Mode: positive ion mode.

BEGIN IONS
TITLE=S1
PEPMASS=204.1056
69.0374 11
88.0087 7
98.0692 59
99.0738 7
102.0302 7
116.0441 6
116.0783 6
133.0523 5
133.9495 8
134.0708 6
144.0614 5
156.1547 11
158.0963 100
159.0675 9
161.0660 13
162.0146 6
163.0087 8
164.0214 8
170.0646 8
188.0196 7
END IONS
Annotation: Unknown. It comes off at 7.5 min.

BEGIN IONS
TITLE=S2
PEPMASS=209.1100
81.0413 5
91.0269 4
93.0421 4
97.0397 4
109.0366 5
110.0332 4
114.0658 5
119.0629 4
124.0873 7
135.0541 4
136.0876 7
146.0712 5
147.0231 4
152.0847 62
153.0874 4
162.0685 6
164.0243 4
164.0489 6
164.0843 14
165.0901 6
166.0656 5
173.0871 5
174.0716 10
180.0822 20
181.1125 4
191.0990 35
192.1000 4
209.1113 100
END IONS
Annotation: Neutral losses: H2O to 191.0990, H2O + NH3 to 174.0716. By mass alone: 114.0658 C4H8N3O+. It comes off at 2.3 min.

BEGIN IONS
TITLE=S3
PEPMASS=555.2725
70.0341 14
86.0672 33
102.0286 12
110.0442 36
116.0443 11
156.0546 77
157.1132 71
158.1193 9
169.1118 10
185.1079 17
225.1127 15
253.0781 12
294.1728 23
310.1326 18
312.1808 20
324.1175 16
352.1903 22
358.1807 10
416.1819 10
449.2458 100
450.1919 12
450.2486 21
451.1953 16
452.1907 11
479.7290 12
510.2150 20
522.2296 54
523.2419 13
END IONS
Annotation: Neutral losses: C2H7N to 510.2150, C8H13NO5 to 352.1903. It comes off at 2.6 min.

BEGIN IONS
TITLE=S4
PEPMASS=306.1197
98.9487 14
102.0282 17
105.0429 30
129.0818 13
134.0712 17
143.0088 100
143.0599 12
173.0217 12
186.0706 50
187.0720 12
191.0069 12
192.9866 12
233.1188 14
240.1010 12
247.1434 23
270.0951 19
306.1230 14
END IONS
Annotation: By mass alone: 143.0599 C9H7N2+, 134.0712 C7H8N3+. It comes off at 0.9 min.

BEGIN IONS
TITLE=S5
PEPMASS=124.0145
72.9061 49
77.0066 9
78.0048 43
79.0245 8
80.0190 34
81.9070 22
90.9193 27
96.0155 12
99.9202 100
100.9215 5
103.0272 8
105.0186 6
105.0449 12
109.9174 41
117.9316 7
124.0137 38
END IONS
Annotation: Unassigned. It comes off at 9.7 min.

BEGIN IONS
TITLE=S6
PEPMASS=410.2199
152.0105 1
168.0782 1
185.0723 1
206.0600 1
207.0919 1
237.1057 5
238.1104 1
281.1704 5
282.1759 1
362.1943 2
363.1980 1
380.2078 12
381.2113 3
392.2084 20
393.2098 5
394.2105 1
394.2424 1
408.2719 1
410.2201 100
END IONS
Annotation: Neutral losses: H2O to 392.2084, CH2O to 380.2078. It comes off at 3.4 min.

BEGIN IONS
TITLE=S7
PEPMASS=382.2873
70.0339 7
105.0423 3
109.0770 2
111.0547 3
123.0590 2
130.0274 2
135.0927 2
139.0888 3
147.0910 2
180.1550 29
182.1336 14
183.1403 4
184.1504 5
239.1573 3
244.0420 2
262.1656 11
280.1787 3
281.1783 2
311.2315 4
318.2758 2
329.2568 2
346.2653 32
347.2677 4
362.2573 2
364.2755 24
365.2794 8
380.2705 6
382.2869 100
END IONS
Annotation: Neutral losses: H2O to 364.2755, 2 H2O to 346.2653. By mass alone: 147.0910 C9H11N2+, 111.0547 C5H7N2O+. It comes off at 3.6 min.

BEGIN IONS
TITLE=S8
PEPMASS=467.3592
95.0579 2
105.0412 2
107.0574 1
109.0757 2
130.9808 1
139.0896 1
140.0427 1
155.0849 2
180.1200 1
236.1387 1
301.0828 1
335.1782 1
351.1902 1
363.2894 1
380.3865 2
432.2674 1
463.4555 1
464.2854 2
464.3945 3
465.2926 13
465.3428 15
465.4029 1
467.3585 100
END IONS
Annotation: By mass alone: 155.0849 C12H11+, 109.0757 C6H9N2+. It comes off at 4.9 min.

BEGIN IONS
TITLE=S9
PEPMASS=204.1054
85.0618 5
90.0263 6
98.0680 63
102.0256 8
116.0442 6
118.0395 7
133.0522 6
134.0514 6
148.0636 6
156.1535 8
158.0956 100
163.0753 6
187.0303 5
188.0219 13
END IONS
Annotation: Unassigned. It comes off at 6.9 min.

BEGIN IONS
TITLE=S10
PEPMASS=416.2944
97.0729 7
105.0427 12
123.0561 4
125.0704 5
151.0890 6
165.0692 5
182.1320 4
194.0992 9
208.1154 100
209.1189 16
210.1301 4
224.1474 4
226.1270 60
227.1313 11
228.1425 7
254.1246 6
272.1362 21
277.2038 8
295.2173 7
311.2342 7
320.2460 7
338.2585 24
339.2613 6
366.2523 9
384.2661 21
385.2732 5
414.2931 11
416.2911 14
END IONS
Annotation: Ranked ion formulas (unconfirmed): C21H42N3O3S+ 0.13. Neutral losses: CH4O to 384.2661. It comes off at 4.0 min.

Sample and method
Organism listed for the study: Several mushrooms species
Acquired on: impact HD
Run details: setting: wild collected, mushroom festival, rural; material: mushroom fruiting body tissue; extract: methanol
Project: Mount Pisgah Mushrooms 2019 Samples
Keywords: Mushrooms, Mount Pisgah
